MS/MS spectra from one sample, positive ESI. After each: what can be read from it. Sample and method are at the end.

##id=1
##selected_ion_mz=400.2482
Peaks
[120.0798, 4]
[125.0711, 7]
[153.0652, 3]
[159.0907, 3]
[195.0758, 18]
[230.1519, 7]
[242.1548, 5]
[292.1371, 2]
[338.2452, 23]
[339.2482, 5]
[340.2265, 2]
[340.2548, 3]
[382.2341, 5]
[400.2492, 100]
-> Small ions: 159.0907 C10H11N2+, 125.0711 C6H9N2O+, 120.0798 C8H10N+. Commonly read as 120.0798 (phenylalanine immonium), though other structures fit. tR 236 s.

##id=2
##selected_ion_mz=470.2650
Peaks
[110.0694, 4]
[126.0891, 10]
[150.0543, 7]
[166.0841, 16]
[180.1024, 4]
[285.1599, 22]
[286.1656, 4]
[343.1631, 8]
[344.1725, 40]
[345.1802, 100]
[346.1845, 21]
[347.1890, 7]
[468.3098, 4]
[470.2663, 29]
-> Tentative composition C26H36N3O5+. Possibly formed in the source. tR 261 s.
Fragment ions: 150.0543 C8H8NO2+ | 285.1599 C17H21N2O2+ | 343.1631 C19H23N2O4+ | 344.1725 C19H24N2O4+• | 345.1802 C19H25N2O4+ | 470.2663 C26H36N3O5+ precursor

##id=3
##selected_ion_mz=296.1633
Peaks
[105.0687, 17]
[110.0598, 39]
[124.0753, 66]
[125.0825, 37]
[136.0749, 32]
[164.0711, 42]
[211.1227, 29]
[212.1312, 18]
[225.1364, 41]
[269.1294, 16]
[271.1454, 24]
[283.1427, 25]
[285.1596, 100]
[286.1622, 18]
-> Small ions: 124.0753 C7H10NO+, 110.0598 C6H8NO+. tR 271 s.

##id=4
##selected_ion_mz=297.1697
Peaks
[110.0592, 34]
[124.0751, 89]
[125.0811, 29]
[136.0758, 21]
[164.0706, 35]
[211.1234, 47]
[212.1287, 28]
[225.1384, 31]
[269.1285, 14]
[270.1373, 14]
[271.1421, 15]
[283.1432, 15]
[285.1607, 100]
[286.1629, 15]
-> Small ions: 136.0758 C8H10NO+. Commonly read as 136.0758 (tyrosine immonium), though other structures fit. tR 272 s.

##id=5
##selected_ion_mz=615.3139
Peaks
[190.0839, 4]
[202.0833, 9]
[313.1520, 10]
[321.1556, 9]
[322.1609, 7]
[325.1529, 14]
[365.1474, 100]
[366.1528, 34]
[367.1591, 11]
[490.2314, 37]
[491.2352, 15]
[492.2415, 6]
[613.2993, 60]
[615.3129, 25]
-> [M+Na]+ of C33H44N4O6; best candidate, uncertain: Urobilinogen, CCC1=C(C)C(Cc2[nH]c(Cc3[nH]c(CC4NC(=O)C(C)=C4CC)c(C)c3CCC(=O)O)c(CCC(=O)O)c2C)NC1=O. Likely class: Tetrapyrroles and derivatives. tR 272 s.
Fragment ions: 190.0839 C9H13NNaO2+ | 202.0833 C10H13NNaO2+ | 313.1520 C16H22N2NaO3+ | 322.1609 C15H25NNaO5+ | 615.3129 C33H44N4NaO6+ precursor
Chance of each structure for C33H44N4O6 [M+Na]+: Urobilinogen, CCC1=C(C)C(Cc2[nH]c(Cc3[nH]c(CC4NC(=O)C(C)=C4CC)c(C)c3CCC(=O)O)c(CCC(=O)O)c2C)NC1=O: 61% | CCC1=C(C)C(Cc2[nH]c(Cc3[nH]c(CC4NC(=O)C(CC)=C4C)c(C)c3CCC(=O)O)c(CCC(=O)O)c2C)NC1=O: 5% | none of these: 34%

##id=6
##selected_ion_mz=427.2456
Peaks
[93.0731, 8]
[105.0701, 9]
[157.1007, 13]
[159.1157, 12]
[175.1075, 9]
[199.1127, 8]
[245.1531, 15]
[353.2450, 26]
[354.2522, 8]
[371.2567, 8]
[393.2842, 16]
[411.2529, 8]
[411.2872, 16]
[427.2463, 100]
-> Tentative composition C24H36NaO5+. tR 328 s.
Fragment ions: 105.0701 C8H9+ | 157.1007 C12H13+ | 159.1157 C12H15+ | 245.1531 C16H21O2+ | 353.2450 C22H34NaO2+ (C2H2O3 lost) | 354.2522 C22H35NaO2+• | 427.2463 C24H36NaO5+ precursor
Chance of each structure for C24H36O5 [M+Na]+: C=C1C2CCC3C4(C)CCCC(C)(COC(C)=O)C4CCC3(C1OC(C)=O)C2O: 10% | C=C1CC23CC1CCC2C1(C)CCCC(C)(COC(C)=O)C1C(O)C3OC(C)=O: 7% | CC(=O)OCC1=CC23CC1CCC2C1(C)CCCC(C)(CO)C1CC3OC(C)=O: 6% | CC(=O)OCC1(C)CCCC2(C)C1CCC13CC(CC(OC(C)=O)C21)C1(C)OC31: 4% | none of these: 73%

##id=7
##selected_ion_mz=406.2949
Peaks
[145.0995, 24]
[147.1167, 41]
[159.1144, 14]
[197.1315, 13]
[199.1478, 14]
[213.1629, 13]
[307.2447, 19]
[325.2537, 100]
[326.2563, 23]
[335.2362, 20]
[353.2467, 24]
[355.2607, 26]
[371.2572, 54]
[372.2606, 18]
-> Ion C24H40NO4+, likely [M+NH4]+ of C24H36O4; structure open. tR 370 s.

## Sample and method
Sample origin: Acinonyx jubatus
MS platform: maXis
Health: healthy
Method: C18 positive ESI maXis
Time: DAY 3
Treatment: diet change to new meat diet
Material: feces
Dataset: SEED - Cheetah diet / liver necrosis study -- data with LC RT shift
